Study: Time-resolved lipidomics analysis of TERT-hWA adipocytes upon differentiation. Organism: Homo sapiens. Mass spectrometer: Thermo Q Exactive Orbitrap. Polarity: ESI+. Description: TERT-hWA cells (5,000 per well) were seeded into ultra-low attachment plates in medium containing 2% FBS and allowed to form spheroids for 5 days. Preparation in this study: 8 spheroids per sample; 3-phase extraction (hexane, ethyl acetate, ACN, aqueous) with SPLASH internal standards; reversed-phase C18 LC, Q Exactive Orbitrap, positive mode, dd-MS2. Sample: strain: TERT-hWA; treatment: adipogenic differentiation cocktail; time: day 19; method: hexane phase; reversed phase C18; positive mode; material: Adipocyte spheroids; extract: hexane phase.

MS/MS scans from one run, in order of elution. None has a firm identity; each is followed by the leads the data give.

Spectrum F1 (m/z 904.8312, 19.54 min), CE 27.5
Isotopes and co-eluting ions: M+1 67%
102.128 (999, C6H16N+), 74.097 (24), 97.007 (23)
What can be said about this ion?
Best ion formula, uncertain: C57H110NO6+. A better scan would help confirm this. Confidence 0.76.

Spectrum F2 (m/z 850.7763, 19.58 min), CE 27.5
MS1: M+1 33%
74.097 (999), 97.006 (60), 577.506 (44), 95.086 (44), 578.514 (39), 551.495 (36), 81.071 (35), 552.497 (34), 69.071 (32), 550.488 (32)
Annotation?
Best ion formula, uncertain: C53H102NO6+. The selected precursor is its M+2 isotope peak. Confidence 0.87.

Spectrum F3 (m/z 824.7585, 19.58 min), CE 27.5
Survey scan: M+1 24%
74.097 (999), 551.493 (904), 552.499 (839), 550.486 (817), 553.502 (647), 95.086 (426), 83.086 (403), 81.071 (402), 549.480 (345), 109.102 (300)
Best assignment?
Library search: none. No confident formula. Fragments with one fitting formula: 109.102 C8H13+, 95.086 C7H11+, 83.086 C6H11+, 81.071 C6H9+, 74.097 C4H12N+.
